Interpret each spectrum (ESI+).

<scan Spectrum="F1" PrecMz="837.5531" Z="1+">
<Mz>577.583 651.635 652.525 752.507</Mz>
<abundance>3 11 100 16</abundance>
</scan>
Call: A weak lead: PI 34:1, C43H81O13P, [M+H]+. This ion alone may not settle the call. tR 1012 s.
Fragment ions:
  652.525 C39H73O5P+•

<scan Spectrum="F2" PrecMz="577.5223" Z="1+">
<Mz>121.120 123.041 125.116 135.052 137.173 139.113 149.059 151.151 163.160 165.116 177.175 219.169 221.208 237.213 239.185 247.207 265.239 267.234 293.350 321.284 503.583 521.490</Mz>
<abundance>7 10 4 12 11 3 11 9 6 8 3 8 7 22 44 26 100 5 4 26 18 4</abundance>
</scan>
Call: Composition C37H69O4+; not identified further. This scan alone may not settle the call. Some main peaks are unassigned, so the spectrum may be mixed. tR 1028 s.

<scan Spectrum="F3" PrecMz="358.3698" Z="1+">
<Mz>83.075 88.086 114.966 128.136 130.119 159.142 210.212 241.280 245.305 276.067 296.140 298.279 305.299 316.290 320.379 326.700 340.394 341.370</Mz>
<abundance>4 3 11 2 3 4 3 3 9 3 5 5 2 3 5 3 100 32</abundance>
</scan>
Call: Tentative composition C22H48NO2+. Some main peaks are unassigned, so the spectrum may be mixed. tR 1016 s.

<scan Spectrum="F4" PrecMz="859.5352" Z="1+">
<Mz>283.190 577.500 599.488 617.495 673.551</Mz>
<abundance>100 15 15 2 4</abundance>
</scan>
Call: C43H81NaO13P+; most likely C43H81O13P as [M+Na]+. No structure assigned. This scan alone may not settle the call. tR 1018 s.
Fragment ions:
  283.190 C14H28NaO4+
  599.488 C33H68NaO7+

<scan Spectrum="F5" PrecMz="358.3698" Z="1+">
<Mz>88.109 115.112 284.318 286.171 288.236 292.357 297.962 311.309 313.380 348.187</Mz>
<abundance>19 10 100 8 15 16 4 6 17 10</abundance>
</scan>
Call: Composition C22H48NO2+; not identified further. tR 1033 s.

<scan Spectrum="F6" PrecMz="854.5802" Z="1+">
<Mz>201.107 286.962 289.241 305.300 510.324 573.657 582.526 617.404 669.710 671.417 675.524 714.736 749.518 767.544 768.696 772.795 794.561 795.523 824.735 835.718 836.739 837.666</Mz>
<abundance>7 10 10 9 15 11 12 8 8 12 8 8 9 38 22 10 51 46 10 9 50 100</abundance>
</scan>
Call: Tentative composition C43H85NO13P+. tR 1015 s.

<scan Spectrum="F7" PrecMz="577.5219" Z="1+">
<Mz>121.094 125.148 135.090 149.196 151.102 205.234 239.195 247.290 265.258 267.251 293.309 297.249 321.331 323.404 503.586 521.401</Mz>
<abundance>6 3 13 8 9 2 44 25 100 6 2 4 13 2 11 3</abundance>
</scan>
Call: Composition C37H69O4+; not identified further. This scan alone may not settle the call. Some main peaks are unassigned, so the spectrum may be mixed. tR 1020 s.

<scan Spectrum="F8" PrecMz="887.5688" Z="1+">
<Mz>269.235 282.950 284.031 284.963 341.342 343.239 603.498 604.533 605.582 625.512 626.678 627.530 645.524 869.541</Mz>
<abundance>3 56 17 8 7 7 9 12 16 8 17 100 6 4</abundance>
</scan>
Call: A weak lead: PI 38:4, C47H83O13P, [M+H]+. tR 1029 s.
Fragment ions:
  282.950 C6H4O11P+
  645.524 C37H74O6P+

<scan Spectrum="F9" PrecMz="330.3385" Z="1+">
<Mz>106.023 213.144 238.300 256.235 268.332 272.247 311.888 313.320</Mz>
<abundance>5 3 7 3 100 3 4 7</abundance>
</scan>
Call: C20H44NO2+; most likely C20H40O2 as [M+NH4]+. No structure assigned. tR 1013 s.

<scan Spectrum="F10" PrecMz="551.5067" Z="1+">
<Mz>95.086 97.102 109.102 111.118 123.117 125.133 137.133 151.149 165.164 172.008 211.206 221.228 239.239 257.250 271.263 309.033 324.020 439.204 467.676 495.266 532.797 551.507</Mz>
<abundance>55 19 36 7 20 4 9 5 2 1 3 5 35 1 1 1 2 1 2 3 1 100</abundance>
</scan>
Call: Composition C35H67O4+; not identified further. Class: Glycerolipids. tR 1007 s.
Fragment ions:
  95.086 C7H11+
  97.102 C7H13+
  109.102 C8H13+
  111.118 C8H15+
  123.117 C9H15+
  125.133 C9H17+
  137.133 C10H17+
  151.149 C11H19+
  165.164 C12H21+
  211.206 C14H27O+
  221.228 C16H29+
  239.239 C16H31O+
  551.507 precursor

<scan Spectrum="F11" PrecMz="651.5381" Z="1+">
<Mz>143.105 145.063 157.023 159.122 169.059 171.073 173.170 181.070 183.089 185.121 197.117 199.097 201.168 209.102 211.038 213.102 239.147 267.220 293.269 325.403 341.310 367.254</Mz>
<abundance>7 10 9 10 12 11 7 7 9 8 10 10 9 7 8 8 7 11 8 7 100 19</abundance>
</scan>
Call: Tentative composition C43H71O4+. This scan alone may not settle the call. Some main peaks are unassigned, so the spectrum may be mixed. tR 1010 s.

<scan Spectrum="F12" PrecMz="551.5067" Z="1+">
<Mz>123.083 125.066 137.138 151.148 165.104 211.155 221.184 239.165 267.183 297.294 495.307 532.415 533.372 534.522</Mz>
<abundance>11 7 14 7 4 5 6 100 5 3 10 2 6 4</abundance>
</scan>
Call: Tentative composition C35H67O4+. tR 1008 s.
Fragment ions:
  239.165 C14H23O3+

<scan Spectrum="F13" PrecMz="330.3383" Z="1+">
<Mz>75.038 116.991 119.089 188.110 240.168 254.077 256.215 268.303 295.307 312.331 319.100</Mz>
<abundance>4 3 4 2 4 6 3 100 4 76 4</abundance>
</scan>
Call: Tentative composition C20H44NO2+. Some main peaks are unassigned, so the spectrum may be mixed. tR 1022 s.

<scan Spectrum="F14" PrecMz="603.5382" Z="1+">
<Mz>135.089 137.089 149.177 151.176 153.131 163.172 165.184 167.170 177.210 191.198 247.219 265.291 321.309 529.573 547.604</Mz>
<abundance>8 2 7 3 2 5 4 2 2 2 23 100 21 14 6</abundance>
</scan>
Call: Tentative composition C39H71O4+. tR 1032 s.
Fragment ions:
  265.291 C19H37+

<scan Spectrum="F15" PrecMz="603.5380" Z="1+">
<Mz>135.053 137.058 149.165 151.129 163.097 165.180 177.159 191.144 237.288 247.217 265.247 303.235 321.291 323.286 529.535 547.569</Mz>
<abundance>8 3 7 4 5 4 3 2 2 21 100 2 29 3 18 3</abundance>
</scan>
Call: Composition C39H71O4+; not identified further. This scan alone may not settle the call. Some main peaks are unassigned, so the spectrum may be mixed. tR 1016 s.

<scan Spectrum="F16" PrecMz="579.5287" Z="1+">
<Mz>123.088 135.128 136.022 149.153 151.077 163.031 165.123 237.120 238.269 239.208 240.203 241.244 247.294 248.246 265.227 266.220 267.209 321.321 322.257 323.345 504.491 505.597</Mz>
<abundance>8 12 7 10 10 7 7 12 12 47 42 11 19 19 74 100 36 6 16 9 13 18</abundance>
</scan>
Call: Tentative composition C37H69O4+. The selected precursor is its M+2 isotope peak. tR 1019 s.

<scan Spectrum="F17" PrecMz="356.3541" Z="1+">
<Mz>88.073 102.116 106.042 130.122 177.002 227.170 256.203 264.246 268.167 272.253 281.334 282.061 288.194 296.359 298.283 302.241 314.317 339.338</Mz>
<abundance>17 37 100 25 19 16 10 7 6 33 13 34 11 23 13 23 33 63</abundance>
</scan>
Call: Composition C22H46NO2+; not identified further. tR 1009 s.

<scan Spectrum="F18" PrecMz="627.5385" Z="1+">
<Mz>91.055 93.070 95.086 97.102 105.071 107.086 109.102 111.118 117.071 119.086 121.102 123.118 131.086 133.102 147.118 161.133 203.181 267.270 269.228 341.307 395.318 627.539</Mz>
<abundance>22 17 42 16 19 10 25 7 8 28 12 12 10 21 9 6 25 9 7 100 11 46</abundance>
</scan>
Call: Tentative composition C41H71O4+. tR 1034 s.
Fragment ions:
  91.055 C7H7+
  93.070 C7H9+
  95.086 C7H11+
  97.102 C7H13+
  105.071 C8H9+
  107.086 C8H11+
  109.102 C8H13+
  111.118 C8H15+
  117.071 C9H9+
  119.086 C9H11+
  121.102 C9H13+
  123.118 C9H15+
  131.086 C10H11+
  133.102 C10H13+
  147.118 C11H15+
  161.133 C12H17+
  203.181 C15H23+
  267.270 C18H35O+
  269.228 C20H29+
  341.307 C21H41O3+
  395.318 C24H43O4+
  627.539 precursor

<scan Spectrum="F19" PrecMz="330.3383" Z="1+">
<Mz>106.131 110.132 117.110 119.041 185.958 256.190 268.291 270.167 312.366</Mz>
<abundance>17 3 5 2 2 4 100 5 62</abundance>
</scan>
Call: Composition C20H44NO2+; not identified further. Some main peaks are unassigned, so the spectrum may be mixed. tR 1032 s.

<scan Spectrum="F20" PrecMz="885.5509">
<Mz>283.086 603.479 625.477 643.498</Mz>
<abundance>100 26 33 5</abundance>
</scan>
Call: Tentative composition C45H83NaO13P+. This scan alone may not settle the call. tR 1031 s.

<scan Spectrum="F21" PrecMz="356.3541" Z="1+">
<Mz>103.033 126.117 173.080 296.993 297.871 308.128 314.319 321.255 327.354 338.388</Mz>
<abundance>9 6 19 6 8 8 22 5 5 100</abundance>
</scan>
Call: Composition C22H46NO2+; not identified further. Some main peaks are unassigned, so the spectrum may be mixed. tR 1018 s.

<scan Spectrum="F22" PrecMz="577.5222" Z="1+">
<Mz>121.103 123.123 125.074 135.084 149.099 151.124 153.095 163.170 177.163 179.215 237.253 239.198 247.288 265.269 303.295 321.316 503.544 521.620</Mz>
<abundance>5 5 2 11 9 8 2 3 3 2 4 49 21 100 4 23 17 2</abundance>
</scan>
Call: Tentative composition C37H69O4+. Some main peaks are unassigned, so the spectrum may be mixed. tR 1011 s.

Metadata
Organism: Homo sapiens
Instrument: LTQ Orbitrap Velos
Study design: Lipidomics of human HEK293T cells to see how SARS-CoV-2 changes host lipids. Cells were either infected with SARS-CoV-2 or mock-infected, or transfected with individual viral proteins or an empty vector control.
Material: cells
Strain: HEK293T
Time: 48 h
Treatment: GFP plasmid
Title: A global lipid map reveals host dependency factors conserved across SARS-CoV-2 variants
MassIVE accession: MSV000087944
